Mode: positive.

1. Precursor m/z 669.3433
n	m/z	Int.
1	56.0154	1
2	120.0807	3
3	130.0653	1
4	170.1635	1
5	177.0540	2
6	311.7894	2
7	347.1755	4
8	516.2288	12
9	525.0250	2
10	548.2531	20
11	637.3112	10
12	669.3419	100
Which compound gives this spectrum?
C42H45N4O4+; most likely C42H44N4O4 as [M+H]+. No structure assigned. (p = 0.72). Observed at 322 s.
Fragment ions: 120.0807: C8H10N+; 130.0653: C9H8N+; 177.0540: C10H9O3+; 347.1755: C22H23N2O2+; 516.2288: C33H30N3O3+; 548.2531: C34H34N3O4+; 669.3419: precursor
Possible structures for C42H44N4O4 [M+H]+ (probability): CCC12C=CCN3CCC4(C(=C(C(=O)OC)C1)Nc1ccc(C5CC67c8ccccc8NC68C=CC6(C=CCN5C67)CC8C(=O)OC)cc14)C32 (in silico) 0.16; not listed 0.84

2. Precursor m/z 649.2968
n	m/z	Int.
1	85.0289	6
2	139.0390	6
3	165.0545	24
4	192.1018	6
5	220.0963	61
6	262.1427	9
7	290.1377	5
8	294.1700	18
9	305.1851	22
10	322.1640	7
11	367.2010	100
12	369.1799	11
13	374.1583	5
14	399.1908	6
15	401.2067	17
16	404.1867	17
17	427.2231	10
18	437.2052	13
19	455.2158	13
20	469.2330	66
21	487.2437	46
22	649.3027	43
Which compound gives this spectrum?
Neutral losses: C6H10O5 to 487.2437, C6H12O6 to 469.2330. Fragments with one fitting formula: 85.0289 C4H5O2+. Candidate ion formulas, none certain: C32H45N2O12+ 0.46. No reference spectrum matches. Observed at 321 s.

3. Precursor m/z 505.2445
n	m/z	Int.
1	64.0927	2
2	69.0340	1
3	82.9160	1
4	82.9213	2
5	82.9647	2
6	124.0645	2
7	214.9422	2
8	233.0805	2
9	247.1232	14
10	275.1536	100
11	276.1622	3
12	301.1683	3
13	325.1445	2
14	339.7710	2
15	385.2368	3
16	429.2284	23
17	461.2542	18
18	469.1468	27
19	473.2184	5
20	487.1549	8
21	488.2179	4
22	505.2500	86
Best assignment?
Neutral losses: CO2 to 461.2542. Candidate ion formulas, none certain: C28H33N4O5+ 0.25. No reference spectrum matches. Observed at 322 s.

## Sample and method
Species: Catharanthus roseus
Instrument: Orbitrap Fusion
Setting: botanical garden, adult live plants
Material: stem
Project: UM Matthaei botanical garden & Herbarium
